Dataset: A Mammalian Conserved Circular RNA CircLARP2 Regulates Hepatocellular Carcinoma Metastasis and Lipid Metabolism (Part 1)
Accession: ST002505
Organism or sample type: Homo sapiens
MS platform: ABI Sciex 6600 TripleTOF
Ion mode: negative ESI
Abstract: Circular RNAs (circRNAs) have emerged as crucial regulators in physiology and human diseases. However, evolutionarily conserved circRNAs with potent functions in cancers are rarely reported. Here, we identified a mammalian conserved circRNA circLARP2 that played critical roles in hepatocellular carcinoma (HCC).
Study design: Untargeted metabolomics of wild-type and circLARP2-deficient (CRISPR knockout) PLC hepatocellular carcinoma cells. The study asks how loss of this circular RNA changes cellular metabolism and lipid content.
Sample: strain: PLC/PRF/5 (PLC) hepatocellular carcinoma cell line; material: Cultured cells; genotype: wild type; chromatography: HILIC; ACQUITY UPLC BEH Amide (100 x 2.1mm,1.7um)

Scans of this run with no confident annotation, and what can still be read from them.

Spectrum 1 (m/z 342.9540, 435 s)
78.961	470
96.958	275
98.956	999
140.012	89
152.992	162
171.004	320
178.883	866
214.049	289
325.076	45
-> Reads as inorganic or metal-containing ion. Estimated probability 0.80. The spectrum may be mixed.

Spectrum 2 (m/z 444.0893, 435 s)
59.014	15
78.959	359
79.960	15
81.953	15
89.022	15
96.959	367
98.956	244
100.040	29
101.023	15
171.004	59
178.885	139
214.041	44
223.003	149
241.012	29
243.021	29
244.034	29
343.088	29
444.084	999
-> Reads as inorganic or metal-containing ion. A better scan would help confirm this. Estimated probability 0.78.

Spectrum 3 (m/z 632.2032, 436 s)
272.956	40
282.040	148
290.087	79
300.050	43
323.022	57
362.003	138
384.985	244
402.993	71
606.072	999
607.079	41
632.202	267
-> Ion formula C23H38NO19-; adduct and structure open. Some main peaks are unassigned, so the spectrum may be mixed.

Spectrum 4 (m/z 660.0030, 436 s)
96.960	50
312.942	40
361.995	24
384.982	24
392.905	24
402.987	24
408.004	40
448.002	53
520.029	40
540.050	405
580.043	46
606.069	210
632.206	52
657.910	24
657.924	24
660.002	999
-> Ion formula probably C15H21N5NaO17P2S-. This ion alone may not settle the call.

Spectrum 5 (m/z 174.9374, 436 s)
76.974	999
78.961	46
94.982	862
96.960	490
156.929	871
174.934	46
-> Reads as inorganic or metal-containing ion. Estimated probability 0.80.

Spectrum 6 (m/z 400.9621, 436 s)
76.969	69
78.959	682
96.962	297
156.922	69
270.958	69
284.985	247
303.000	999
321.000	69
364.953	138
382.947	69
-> C9H11N2O10P2S-; most likely C9H12N2O10P2S as [M-H]-. No structure assigned. Estimated probability 0.77.
Ranked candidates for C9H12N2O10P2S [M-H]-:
  O=P(O)(O)C(Cc1cnc2ccccn12)(OS(=O)(=O)O)P(=O)(O)O (in silico), p=13%
  not listed, p=87%
Peak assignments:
  382.947 C9H9N2O9P2S- (H2O lost)
  78.959 O3P-
  76.969 CHO2S-

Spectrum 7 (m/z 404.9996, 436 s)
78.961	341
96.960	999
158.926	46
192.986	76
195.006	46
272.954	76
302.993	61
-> Reads as inorganic or metal-containing ion. Estimated probability 0.80.

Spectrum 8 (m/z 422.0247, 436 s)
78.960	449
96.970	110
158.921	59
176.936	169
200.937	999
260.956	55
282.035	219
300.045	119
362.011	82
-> C10H18NO13P2-; most likely C10H19NO13P2 as [M-H]-. No structure assigned. Class: Organooxygen compounds. Estimated probability 0.86.
Peak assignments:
  260.956 C4H7O9P2-
  200.937 C2H3O7P2-
  96.970 H2O4P-
  78.960 O3P-

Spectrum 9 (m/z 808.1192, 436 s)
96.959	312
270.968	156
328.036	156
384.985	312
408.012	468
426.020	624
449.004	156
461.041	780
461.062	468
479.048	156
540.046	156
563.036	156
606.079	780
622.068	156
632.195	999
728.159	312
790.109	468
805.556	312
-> Ion formula C23H37N7O17P3S-; adduct and structure open. Class: Fatty Acyls. Estimated probability 0.97.
Peak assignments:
  790.109 C23H35N7O16P3S- (H2O lost)
  96.959 HO4S-

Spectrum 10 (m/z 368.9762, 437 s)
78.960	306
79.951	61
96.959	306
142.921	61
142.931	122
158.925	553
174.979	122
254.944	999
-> Reads as inorganic or metal-containing ion. Estimated probability 0.80.

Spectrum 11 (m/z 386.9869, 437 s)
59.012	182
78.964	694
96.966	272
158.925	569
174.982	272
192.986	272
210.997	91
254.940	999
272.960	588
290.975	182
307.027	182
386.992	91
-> Reads as inorganic or metal-containing ion. Estimated probability 0.65.

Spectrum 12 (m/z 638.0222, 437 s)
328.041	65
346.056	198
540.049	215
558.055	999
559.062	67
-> C15H22N5O17P2S-; most likely C15H23N5O17P2S as [M-H]-. No structure assigned. Class: Purine nucleotides. Estimated probability 0.77.
Peak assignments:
  558.055 C15H21N5O14PS- (HPO3 lost)

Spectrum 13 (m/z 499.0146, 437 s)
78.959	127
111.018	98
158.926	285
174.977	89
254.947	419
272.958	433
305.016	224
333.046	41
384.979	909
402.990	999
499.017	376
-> Reads as inorganic or metal-containing ion. Estimated probability 0.80.

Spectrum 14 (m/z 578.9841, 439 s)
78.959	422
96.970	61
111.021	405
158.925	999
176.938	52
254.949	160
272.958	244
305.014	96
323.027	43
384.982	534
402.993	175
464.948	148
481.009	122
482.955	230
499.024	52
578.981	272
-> Reads as inorganic or metal-containing ion. Estimated probability 0.80.

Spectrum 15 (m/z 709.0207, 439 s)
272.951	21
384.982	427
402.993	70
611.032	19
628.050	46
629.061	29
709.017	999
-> C18H24N4O20P3-; most likely C18H25N4O20P3 as [M-H]-. No structure assigned. Class: Pyrimidine nucleotides. Estimated probability 0.83.
Ranked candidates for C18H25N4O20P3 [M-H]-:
  O=c1ccn(C2OC(COP(=O)(O)OP(=O)(O)OP(=O)(O)OCC3OC(n4ccc(=O)[nH]c4=O)C(O)C3O)C(O)C2O)c(=O)[nH]1, p=28%
  O=c1ccn(C2OC(COP(=O)(O)OC3C(COP(=O)(O)O)OC(n4ccc(=O)[nH]c4=O)C3O)C(OP(=O)(O)O)C2O)c(=O)[nH]1, p=15%
  O=c1ccn(C2OC(COP(=O)(OCC3OC(n4ccc(=O)[nH]c4=O)C(O)C3O)OP(=O)(O)OP(=O)(O)O)C(O)C2O)c(=O)[nH]1, p=10%
  O=c1ccn(C2OC(COP(=O)(O)OC3C(CO)OC(n4ccc(=O)[nH]c4=O)C3OP(=O)(O)OP(=O)(O)O)C(O)C2O)c(=O)[nH]1, p=6%
  O=c1ccn(C2OC(COP(=O)(O)OP(=O)(O)OC3C(COP(=O)(O)O)OC(n4ccc(=O)[nH]c4=O)C3O)C(O)C2O)c(=O)[nH]1 (in silico), p=4%
  not listed, p=37%

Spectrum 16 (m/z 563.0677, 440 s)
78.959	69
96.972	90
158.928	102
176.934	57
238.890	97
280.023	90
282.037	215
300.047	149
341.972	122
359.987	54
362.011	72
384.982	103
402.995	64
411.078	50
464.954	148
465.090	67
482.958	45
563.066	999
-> C16H25N2O16P2-; most likely C16H26N2O16P2 as [M-H]-. No structure assigned. Estimated probability 0.74.
Peak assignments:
  563.066 C16H25N2O16P2- (precursor)
  465.090 C16H22N2O12P- (H3PO4 lost)
  362.011 C8H13NO13P-
  359.987 C8H12NO11P2-
  300.047 C8H15NO9P-
  282.037 C8H13NO8P-
  78.959 O3P-

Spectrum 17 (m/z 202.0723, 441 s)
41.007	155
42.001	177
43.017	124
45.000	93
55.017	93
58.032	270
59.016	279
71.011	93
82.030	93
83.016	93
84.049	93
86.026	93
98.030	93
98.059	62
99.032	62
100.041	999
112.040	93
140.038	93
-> C8H12NO5-; most likely C8H13NO5 as [M-H]-. No structure assigned. Estimated probability 0.87.
Peak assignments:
  112.040 C5H6NO2- (C3H6O3 lost)
  100.041 C4H6NO2-
  86.026 C3H4NO2-
  82.030 C4H4NO-
  55.017 C3H3O-
  43.017 C2H3O-

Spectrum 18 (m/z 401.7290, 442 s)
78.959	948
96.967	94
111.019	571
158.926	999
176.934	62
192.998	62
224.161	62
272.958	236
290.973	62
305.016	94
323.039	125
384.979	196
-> Reads as inorganic or metal-containing ion. Estimated probability 0.80.

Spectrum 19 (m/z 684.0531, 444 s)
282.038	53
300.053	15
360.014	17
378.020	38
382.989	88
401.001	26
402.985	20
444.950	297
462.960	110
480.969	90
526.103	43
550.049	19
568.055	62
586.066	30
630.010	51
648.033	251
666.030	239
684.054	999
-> Losses from the precursor: 2 H2O to 648.033, C8H13NO5 to 480.969.

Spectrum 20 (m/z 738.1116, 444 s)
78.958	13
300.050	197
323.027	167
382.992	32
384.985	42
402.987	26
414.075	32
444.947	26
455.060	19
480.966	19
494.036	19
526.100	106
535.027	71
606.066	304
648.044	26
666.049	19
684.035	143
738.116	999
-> Ion formula probably C22H34N3O21P2-. A better scan would help confirm this. Estimated probability 0.69.
Peak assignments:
  738.116 C22H34N3O21P2- (precursor)
  666.049 C19H26NO21P2- (C3H8N2 lost)
  648.044 C18H24N3O19P2- (C4H10O2 lost)
  78.958 O3P-

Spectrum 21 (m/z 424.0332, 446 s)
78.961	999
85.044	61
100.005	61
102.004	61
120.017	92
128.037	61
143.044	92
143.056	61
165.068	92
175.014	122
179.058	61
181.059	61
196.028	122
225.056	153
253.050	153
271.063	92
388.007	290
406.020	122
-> Losses from the precursor: H2O to 406.020. By mass alone: 100.005 C3H2NO3-.

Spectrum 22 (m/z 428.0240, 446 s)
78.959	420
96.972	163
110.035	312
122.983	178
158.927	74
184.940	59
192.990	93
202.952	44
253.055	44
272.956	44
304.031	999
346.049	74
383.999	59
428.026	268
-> C11H16N3O11P2-; most likely C11H17N3O11P2 as [M-H]-. No structure assigned.

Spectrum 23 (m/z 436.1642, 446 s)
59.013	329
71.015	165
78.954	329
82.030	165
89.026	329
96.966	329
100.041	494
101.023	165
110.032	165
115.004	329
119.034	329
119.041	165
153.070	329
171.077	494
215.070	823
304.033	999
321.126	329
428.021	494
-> By mass alone: 100.041 C4H6NO2-, 71.015 C3H3O2-, 59.013 C2H3O2-.

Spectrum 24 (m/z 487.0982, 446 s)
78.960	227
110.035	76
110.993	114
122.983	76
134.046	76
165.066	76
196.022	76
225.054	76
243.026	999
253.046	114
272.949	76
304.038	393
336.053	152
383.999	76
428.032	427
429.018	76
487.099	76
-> [M-H]- of C14H26N4O11P2; best candidate, uncertain: Citicoline, C[N+](C)(C)CCOP(=O)(O)OP(=O)([O-])OCC1OC(n2ccc(N)nc2=O)C(O)C1O. Class: Pyrimidine nucleotides. Estimated probability 0.58.
Ranked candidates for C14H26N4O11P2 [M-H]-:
  Citicoline, C[N+](C)(C)CCOP(=O)(O)OP(=O)([O-])OCC1OC(n2ccc(N)nc2=O)C(O)C1O, p=58%
  C[N+](C)(C)CCC(OP(=O)(O)OP(=O)([O-])O)C1OC(n2ccc(N)nc2=O)C(O)C1O, p=5%
  not listed, p=37%
Peak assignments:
  487.099 C14H25N4O11P2- (precursor)
  429.018 C10H15N4O11P2- (C4H10 lost)
  383.999 C9H12N3O10P2-
  336.053 C10H16N3O6P2-
  196.022 C3H6N3O7-
  165.066 C8H9N2O2-
  134.046 C4H8NO4-
  110.993 CH3O6-
  110.035 C4H4N3O-
  78.960 O3P-

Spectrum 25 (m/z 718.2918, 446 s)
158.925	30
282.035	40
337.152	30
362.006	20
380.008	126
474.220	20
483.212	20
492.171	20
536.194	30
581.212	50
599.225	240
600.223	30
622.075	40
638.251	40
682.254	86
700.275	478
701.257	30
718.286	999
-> Tentative formulas, best first: C32H48NO17- (73% of fragment height).
